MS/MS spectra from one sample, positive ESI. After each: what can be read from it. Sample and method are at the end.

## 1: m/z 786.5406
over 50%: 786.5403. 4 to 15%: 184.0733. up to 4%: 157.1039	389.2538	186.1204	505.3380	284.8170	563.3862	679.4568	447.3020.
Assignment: Tentative composition C46H77NO7P+. A better scan would help confirm this. Retention time: 10.1 min.

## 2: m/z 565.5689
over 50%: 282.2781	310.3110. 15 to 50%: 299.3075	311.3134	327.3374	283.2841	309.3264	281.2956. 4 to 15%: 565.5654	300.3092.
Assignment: [M+H]+ of C36H72N2O2; a weak lead is N-[2-(hexadecanoylamino)ethyl]octadecanamide, CCCCCCCCCCCCCCCCCC(=O)NCCNC(=O)CCCCCCCCCCCCCCC or something close to it. Retention time: 10.2 min.
Peak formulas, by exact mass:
  m/z 281.2956 C18H37N2+
  m/z 282.2781 C18H36NO+
  m/z 309.3264 C20H41N2+
  m/z 310.3110 C20H40NO+
  m/z 327.3374 C20H43N2O+
  m/z 565.5654 C36H73N2O2+ precursor
Chance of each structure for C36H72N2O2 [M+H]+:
  N-[2-(hexadecanoylamino)ethyl]octadecanamide, CCCCCCCCCCCCCCCCCC(=O)NCCNC(=O)CCCCCCCCCCCCCCC 43%
  none of these 57%

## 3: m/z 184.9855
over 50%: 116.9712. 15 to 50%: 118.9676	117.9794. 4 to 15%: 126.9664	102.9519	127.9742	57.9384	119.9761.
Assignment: Reads as inorganic or metal-containing ion. Retention time: 11.3 min.

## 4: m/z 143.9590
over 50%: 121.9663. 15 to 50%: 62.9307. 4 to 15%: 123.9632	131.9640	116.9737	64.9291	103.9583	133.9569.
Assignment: Reads as inorganic or metal-containing ion. Retention time: 11.4 min.

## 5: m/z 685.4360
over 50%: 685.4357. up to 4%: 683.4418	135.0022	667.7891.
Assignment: Tentative composition C42H63NaO4P+. This ion alone may not settle the call. Retention time: 11.8 min.

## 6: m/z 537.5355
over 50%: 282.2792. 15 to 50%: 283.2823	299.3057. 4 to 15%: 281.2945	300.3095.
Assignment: [M+H]+ of C34H68N2O2; a weak lead is N-[2-(hexadecanoylamino)ethyl]hexadecanamide, CCCCCCCCCCCCCCCC(=O)NCCNC(=O)CCCCCCCCCCCCCCC or something close to it. Retention time: 12.0 min.
Peak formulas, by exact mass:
  m/z 281.2945 C18H37N2+
  m/z 282.2792 C18H36NO+
  m/z 299.3057 C18H39N2O+
Chance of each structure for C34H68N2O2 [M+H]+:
  N-[2-(hexadecanoylamino)ethyl]hexadecanamide, CCCCCCCCCCCCCCCC(=O)NCCNC(=O)CCCCCCCCCCCCCCC 68%
  none of these 32%

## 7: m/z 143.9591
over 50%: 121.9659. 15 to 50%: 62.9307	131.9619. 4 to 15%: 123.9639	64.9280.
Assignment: Reads as inorganic or metal-containing ion. Retention time: 12.2 min.

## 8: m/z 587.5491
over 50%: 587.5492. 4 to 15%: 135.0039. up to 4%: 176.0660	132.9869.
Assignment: Ion formula C36H72N2NaO2+; adduct and structure open. This ion alone may not settle the call. Retention time: 13.0 min.

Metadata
MS platform: maXis
Method: C18 RP-UHPLC, positive, maXis Impact
Run type: blank
Project: GFOP - Food - Plate7 cheese
